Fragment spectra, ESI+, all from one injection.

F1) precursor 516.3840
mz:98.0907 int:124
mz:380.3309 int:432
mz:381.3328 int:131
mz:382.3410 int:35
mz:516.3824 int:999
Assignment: Ion formula probably C35H50NO2+. Class: Steroids and steroid derivatives. Estimated probability 0.86. Elutes at 1175 s.
Assigned peaks: 380.3309 C27H42N+ | 516.3824 C35H50NO2+ precursor
Candidates for C35H49NO2 [M+H]+, with the chance of each: CC1CCC2C(C)C3C(CC4C5CC=C6CC(OC(=O)Cc7ccccc7)CCC6(C)C5CCC43C)N2C1 (in silico) 0.08 | CC1CCC2C(C)C3CCC4C(CC5C4CC=C4CC(OC(=O)Cc6ccccc6)CCC45C)C3CN2C1 (in silico) 0.06 | something else 0.86

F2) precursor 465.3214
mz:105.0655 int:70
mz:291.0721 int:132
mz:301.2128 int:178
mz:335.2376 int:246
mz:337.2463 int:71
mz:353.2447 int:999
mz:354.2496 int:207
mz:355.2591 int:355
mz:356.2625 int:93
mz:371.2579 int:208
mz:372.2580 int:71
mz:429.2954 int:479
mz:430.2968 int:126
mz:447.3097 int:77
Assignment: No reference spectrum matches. Formula: undetermined. Low-mass fragments fit 105.0655 C3H9N2O2+. Elutes at 1205 s.

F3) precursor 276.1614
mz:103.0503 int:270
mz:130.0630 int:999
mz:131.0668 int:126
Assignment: Ion formula probably C16H22NO3+. Estimated probability 0.84. Elutes at 1220 s.

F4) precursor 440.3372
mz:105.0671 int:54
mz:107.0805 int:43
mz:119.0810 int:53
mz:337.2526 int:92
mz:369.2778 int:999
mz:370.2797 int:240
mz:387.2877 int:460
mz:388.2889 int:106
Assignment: [M+NH4]+ of C25H42O5; probably Cholic Acid, Methyl Ester, COC(=O)CCC(C)C1CCC2C3C(O)CC4CC(O)CCC4(C)C3CC(O)C12C or a near isomer. Estimated probability 0.74. Elutes at 1222 s.
Assigned peaks: 337.2526 C24H33O+ | 369.2778 C25H37O2+ | 387.2877 C25H39O3+
Candidates for C25H42O5 [M+NH4]+, with the chance of each: Homocholic acid, CC(CCCC(=O)O)C1CCC2C3C(O)CC4CC(O)CCC4(C)C3CC(O)C12C 0.07 | 7-Methyl-cholic acid, CC(CCC(=O)O)C1CCC2C3C(CC(O)C12C)C1(C)CCC(O)CC1CC3(C)O 0.06 | Cholic Acid, Methyl Ester, COC(=O)CCC(C)C1CCC2C3C(O)CC4CC(O)CCC4(C)C3CC(O)C12C 0.06 | COC(=O)CCC(C)C1CC(O)C2C3C(O)CC4CC(O)CCC4(C)C3CCC12C 0.04 | something else 0.77

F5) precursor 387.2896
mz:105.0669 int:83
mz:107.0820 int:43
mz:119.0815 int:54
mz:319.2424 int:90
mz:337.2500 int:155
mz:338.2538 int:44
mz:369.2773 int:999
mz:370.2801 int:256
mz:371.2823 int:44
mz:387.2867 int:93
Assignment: Ion formula probably C25H39O3+. This ion alone may not settle the call. Estimated probability 0.77. Elutes at 1223 s.
Assigned peaks: 319.2424 C24H31+ | 369.2773 C25H37O2+ | 387.2867 C25H39O3+ precursor

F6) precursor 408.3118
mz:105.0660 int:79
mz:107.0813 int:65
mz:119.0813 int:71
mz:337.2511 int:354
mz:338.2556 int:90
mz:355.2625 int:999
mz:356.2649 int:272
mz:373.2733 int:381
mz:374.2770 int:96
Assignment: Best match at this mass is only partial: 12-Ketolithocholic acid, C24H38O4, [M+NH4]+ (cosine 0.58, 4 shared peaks). Candidate ion formulas, none certain: C24H42NO4+, score 0.62. Assuming C24H42NO4+: fragment formulas: 373.2733 C24H37O3+, 355.2625 C24H35O2+, 337.2511 C24H33O+. Mass differences fit H2O + NH3 to 373.2733. Elutes at 1230 s.

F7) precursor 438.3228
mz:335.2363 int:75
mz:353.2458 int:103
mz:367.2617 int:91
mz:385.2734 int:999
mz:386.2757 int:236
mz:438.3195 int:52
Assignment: Tentatively COC(=O)CCC(C)C1CCC2C3C(O)CC4CC(=O)CCC4(C)C3CC(O)C12C (C25H40O5, [M+NH4]+). Estimated probability 0.54. Elutes at 1237 s.
Assigned peaks: 335.2363 C24H31O+ | 353.2458 C24H33O2+ | 367.2617 C25H35O2+ | 385.2734 C25H37O3+ | 438.3195 C25H44NO5+ precursor
Candidates for C25H40O5 [M+NH4]+, with the chance of each: COC(=O)CCC(C)C1CCC2C3C(O)CC4CC(=O)CCC4(C)C3CC(O)C12C 0.54 | something else 0.46

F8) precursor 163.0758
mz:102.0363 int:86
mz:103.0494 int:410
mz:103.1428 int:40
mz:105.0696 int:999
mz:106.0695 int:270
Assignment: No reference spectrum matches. Formula: undetermined. Low-mass fragments fit 105.0696 C8H9+. Elutes at 1251 s.

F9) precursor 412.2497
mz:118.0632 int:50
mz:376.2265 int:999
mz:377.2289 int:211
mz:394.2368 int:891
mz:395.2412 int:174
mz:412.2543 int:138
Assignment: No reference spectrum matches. Candidate ion formulas, none certain: C18H39NO7P+, score 0.39. Mass differences fit H2O to 394.2368, 2 H2O to 376.2265. Elutes at 1258 s.

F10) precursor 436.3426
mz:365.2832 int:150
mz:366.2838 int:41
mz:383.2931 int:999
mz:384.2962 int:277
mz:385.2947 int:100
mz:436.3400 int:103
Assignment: Ion C26H46NO4+, likely [M+NH4]+ of C26H42O4; structure open. Estimated probability 0.71. Elutes at 1262 s.
Assigned peaks: 365.2832 C26H37O+ | 383.2931 C26H39O2+ | 436.3400 C26H46NO4+ precursor

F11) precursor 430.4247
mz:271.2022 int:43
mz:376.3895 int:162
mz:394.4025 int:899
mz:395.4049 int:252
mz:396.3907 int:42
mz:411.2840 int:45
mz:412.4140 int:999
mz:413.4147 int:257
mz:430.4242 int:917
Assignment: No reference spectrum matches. Candidate ion formulas, none certain: C26H56NO3+, score 0.86. The first would be C26H55NO3 as [M+H]+. Assuming C26H56NO3+: main product ions: 412.4140 C26H54NO2+, 394.4025 C26H52NO+. Mass differences fit H2O to 412.4140, 2 H2O to 394.4025. Elutes at 1264 s.

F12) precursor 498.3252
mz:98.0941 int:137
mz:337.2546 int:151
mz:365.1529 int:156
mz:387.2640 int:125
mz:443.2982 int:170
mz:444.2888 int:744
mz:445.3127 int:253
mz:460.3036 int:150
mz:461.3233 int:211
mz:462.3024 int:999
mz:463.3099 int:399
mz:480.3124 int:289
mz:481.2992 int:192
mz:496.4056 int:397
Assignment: Ion formula probably C27H48NO5S+. Estimated probability 0.84. Elutes at 1277 s.
Assigned peaks: 462.3024 C27H44NO3S+ | 463.3099 C27H45NO3S+• | 480.3124 C27H46NO4S+ | 481.2992 C27H45O5S+
Candidates for C27H47NO5S [M+H]+, with the chance of each: CC(CCC(=O)NCCS(C)(=O)=O)C1CCC2C3C(O)CC4CC(O)CCC4(C)C3CCC12C 0.04 | CC(CCC(=O)NCCS(C)=O)C1CCC2C3C(O)CC4CC(O)CCC4(C)C3CC(O)C12C 0.03 | CCC1C(O)C2C3CCC(C(C)CCC(=O)NS(C)(=O)=O)C3(C)CCC2C2(C)CCC(O)CC12 0.03 | something else 0.90

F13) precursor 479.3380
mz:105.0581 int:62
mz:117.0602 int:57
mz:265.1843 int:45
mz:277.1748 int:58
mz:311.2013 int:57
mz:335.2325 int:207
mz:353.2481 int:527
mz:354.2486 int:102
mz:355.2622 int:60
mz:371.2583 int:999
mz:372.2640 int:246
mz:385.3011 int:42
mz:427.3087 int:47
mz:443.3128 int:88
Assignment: Ion C28H47O6+, likely [M+H]+ of C28H46O6; structure open. Much of the strong signal is not assigned to this ion. Elutes at 1294 s.

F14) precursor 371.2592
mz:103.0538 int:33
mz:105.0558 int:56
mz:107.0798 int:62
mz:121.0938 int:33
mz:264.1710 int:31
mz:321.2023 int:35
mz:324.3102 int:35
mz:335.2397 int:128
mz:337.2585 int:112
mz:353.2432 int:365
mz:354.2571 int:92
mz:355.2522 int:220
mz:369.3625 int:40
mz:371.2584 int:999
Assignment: Ion formula probably C24H35O3+. Possibly formed in the source. Elutes at 1295 s.

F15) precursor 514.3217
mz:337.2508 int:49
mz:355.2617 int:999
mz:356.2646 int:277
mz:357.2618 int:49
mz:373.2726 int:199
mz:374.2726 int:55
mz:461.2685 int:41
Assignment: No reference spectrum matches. Candidate ion formulas, none certain: C27H48NO6S+, score 0.39. Elutes at 1297 s.

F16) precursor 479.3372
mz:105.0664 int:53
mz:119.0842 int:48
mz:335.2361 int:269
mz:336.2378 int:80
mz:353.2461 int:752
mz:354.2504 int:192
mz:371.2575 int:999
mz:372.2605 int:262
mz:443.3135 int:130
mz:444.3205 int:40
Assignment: Ion C28H47O6+, likely [M+H]+ of C28H46O6; structure open. Much of the strong signal is not assigned to this ion. Elutes at 1312 s.

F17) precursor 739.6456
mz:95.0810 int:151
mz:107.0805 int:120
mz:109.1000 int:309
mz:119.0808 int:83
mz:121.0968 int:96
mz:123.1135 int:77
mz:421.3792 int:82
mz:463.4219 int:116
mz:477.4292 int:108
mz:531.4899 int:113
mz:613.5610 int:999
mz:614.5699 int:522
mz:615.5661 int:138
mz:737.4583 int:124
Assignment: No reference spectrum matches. Formula: undetermined. Low-mass fragments fit 121.0968 C4H13N2O2+, 119.0808 C4H11N2O2+, 107.0805 C3H11N2O2+. Elutes at 1333 s.

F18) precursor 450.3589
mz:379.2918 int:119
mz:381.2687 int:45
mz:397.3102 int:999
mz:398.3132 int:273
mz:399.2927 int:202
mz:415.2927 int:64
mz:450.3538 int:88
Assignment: Ion formula probably C27H48NO4+. Estimated probability 0.84. Elutes at 1339 s.
Assigned peaks: 397.3102 C27H41O2+ | 450.3538 C27H48NO4+ precursor

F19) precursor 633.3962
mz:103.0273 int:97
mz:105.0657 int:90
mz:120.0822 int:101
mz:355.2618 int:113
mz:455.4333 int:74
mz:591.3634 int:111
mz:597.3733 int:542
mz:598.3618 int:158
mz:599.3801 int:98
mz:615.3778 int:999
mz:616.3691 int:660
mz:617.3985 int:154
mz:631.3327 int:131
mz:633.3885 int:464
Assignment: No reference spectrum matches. Formula: undetermined. Mass differences fit NH3 to 616.3691, 2 H2O to 597.3733. Low-mass fragments fit 105.0657 C3H9N2O2+. Elutes at 1364 s.

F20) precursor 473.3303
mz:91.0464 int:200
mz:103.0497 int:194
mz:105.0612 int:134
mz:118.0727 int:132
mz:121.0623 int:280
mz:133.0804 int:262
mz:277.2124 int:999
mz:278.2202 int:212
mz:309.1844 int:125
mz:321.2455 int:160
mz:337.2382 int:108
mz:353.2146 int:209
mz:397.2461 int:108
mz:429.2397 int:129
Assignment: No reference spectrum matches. Formula: undetermined. Low-mass fragments fit 103.0497 C3H7N2O2+. Elutes at 1384 s.

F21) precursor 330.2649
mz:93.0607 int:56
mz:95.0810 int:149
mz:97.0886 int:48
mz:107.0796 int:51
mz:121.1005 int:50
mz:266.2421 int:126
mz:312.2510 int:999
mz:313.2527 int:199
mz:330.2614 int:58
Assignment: Ion formula C18H36NO4+; adduct and structure open. This scan alone may not settle the call. Elutes at 1424 s.

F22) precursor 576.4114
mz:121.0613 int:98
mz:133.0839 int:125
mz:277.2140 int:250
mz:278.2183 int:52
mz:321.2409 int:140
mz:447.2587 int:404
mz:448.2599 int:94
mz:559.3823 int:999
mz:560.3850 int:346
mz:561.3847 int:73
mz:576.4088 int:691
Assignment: Ion formula probably C30H58NO9+. The call may need more than this one scan. Estimated probability 0.62. Elutes at 1424 s.
Assigned peaks: 447.2587 C22H39O9+ | 559.3823 C30H55O9+ | 576.4088 C30H58NO9+ precursor
Candidates for C30H54O9 [M+NH4]+, with the chance of each: Anapoe-X-114, CC(C)(C)CC(C)(C)c1ccc(OCCOCCOCCOCCOCCOCCOCCOCCO)cc1 0.24 | CCCCCCCCc1ccc(OCCOCCOCCOCCOCCOCCOCCOCCO)cc1 0.16 | something else 0.60

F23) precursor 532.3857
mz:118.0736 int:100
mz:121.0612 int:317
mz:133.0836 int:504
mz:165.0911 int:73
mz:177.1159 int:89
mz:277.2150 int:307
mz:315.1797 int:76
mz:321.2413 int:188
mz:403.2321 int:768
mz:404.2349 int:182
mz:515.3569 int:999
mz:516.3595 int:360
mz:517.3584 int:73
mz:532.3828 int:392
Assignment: Likely CC(C)(C)CC(C)(C)c1ccc(OCCOCCOCCOCCOCCOCCOCCO)cc1 (C28H50O8, [M+NH4]+). Estimated probability 0.73. Elutes at 1432 s.
Assigned peaks: 165.0911 C10H13O2+ | 277.2150 C18H29O2+ | 315.1797 C16H27O6+ | 403.2321 C20H35O8+ | 515.3569 C28H51O8+ | 532.3828 C28H54NO8+ precursor
Candidates for C28H50O8 [M+NH4]+, with the chance of each: CC(C)(C)CC(C)(C)c1ccc(OCCOCCOCCOCCOCCOCCOCCO)cc1 0.73 | CCCCCC(C)(C)c1ccc(OCCOCCOCCOCCOCCOCCOCCO)cc1 0.04 | something else 0.23

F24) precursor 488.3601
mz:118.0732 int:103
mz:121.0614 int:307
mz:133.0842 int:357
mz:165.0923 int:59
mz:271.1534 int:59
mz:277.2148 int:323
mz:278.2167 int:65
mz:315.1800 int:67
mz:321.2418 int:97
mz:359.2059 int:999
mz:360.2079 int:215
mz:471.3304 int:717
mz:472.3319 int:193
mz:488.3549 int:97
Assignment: Tentatively CC(C)(C)CC(C)(C)c1ccc(OCCOCCOCCOCCOCCOCCO)cc1 (C26H46O7, [M+NH4]+). This scan alone may not settle the call. Estimated probability 0.68. Elutes at 1437 s.
Assigned peaks: 165.0923 C10H13O2+ | 271.1534 C14H23O5+ | 315.1800 C16H27O6+ | 359.2059 C18H31O7+ | 471.3304 C26H47O7+ | 488.3549 C26H50NO7+ precursor
Candidates for C26H46O7 [M+NH4]+, with the chance of each: CC(C)(C)CC(C)(C)c1ccc(OCCOCCOCCOCCOCCOCCO)cc1 0.68 | something else 0.32

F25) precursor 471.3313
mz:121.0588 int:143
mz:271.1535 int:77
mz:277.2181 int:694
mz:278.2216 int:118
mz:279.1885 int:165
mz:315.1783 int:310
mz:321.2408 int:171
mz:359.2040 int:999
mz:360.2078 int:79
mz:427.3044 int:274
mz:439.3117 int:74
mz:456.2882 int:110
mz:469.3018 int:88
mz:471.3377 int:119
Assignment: Ion formula probably C26H47O7+. This ion alone may not settle the call. Elutes at 1438 s.

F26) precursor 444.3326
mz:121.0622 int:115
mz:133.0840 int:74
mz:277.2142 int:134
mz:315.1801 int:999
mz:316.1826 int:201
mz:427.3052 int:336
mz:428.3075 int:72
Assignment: Likely CC(C)(C)CC(C)(C)c1ccc(OCCOCCOCCOCCOCCO)cc1 (C24H42O6, [M+NH4]+). Estimated probability 0.74. Elutes at 1440 s.
Assigned peaks: 315.1801 C16H27O6+ | 427.3052 C24H43O6+
Candidates for C24H42O6 [M+NH4]+, with the chance of each: CC(C)(C)CC(C)(C)c1ccc(OCCOCCOCCOCCOCCO)cc1 0.74 | something else 0.26

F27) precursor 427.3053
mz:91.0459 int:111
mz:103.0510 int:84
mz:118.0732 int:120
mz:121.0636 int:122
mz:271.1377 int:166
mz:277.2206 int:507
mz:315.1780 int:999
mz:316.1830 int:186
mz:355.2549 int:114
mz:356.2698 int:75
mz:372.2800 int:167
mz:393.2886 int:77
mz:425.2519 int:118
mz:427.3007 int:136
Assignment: Ion formula probably C24H43O6+. This ion alone may not settle the call. Much of the strong signal is not assigned to this ion. Elutes at 1440 s.

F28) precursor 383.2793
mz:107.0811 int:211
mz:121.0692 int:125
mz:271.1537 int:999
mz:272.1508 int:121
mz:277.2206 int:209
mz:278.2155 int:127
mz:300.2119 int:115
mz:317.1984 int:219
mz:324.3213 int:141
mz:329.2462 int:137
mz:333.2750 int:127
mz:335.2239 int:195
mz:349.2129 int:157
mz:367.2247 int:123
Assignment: Ion formula probably C22H39O5+. Much of the strong signal is not assigned to this ion. Elutes at 1441 s.

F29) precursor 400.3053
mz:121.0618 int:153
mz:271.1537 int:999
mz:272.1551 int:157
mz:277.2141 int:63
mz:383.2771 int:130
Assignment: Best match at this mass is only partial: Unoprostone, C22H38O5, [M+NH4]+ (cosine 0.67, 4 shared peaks). Formula: undetermined. Mass differences fit NH3 to 383.2771. Elutes at 1443 s.

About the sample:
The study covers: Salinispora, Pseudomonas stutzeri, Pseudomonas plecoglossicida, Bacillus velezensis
Mass spectrometer: micrOTOF-Q II
Preparation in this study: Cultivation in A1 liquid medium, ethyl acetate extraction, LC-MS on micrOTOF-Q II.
Study design: Marine bacterial isolates were grown in A1 liquid medium and extracted with ethyl acetate for molecular networking. The runs cover different isolates plus a medium control.
Material: culture extract
Extract: ethyl acetate
Medium: A1 liquid medium
Data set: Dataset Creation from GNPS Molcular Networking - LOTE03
Keywords: Marine, Bacteria
Repository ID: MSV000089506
